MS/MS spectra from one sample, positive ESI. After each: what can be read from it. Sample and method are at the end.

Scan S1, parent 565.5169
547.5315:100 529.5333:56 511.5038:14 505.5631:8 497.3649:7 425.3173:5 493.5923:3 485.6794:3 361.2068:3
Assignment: Ion formula probably C36H69O4+. Much of the strong signal is not assigned to this ion. It comes off at 17.1 min.

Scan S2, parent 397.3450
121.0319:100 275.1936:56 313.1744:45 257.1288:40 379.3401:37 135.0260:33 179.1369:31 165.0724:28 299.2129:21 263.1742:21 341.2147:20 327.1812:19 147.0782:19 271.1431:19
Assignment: Ion formula probably C28H45O+. Much of the strong signal is not assigned to this ion. It comes off at 17.2 min.

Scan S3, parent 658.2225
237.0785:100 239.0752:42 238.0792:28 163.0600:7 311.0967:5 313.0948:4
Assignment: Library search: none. Tentative formulas, best first: C31H36N3O13+ (score 0.11, explains 97%). It comes off at 17.2 min.

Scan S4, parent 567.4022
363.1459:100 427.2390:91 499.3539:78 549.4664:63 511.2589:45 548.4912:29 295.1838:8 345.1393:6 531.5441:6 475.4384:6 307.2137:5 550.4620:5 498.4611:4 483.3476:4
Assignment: Ion formula probably C36H55O5+. Much of the strong signal is not assigned to this ion. It comes off at 17.2 min.

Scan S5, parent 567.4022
239.0909:100[C12H15O5+] 511.2601:96 291.1224:69[C16H19O5+] 295.1532:60[C16H23O5+] 223.0959:60[C12H15O4+] 475.4495:57 95.0850:39[C7H11+] 345.2049:37[C21H29O4+] 109.1008:36[C8H13+] 307.1523:25[C17H23O5+] 363.2156:24[C21H31O5+] 289.1425:24[C17H21O4+] 455.1966:21 549.4312:20
Assignment: Likely formula C36H54O5 ([M+H]+, ion C36H55O5+). It comes off at 17.2 min.

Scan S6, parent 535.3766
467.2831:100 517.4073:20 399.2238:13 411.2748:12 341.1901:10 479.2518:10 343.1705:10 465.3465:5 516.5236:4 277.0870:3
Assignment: Ion formula probably C35H51O4+. This scan alone may not settle the call. Much of the strong signal is not assigned to this ion. It comes off at 17.0 min.

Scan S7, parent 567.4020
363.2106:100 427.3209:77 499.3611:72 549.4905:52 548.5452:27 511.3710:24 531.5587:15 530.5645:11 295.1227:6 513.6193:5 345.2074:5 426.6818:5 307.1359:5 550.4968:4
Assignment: Ion formula probably C36H55O5+. Much of the strong signal is not assigned to this ion. It comes off at 17.1 min.

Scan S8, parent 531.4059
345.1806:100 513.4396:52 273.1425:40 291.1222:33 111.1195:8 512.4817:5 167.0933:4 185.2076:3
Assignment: Ion formula probably C30H59O5S+. This scan alone may not settle the call. Much of the strong signal is not assigned to this ion. It comes off at 17.2 min.

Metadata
Source given for the study: soil microbial community
Instrument: LTQ Orbitrap Velos Pro
Method: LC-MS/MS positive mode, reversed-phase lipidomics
Time: 90 min after wet-up
Material: arid grassland soil
Treatment: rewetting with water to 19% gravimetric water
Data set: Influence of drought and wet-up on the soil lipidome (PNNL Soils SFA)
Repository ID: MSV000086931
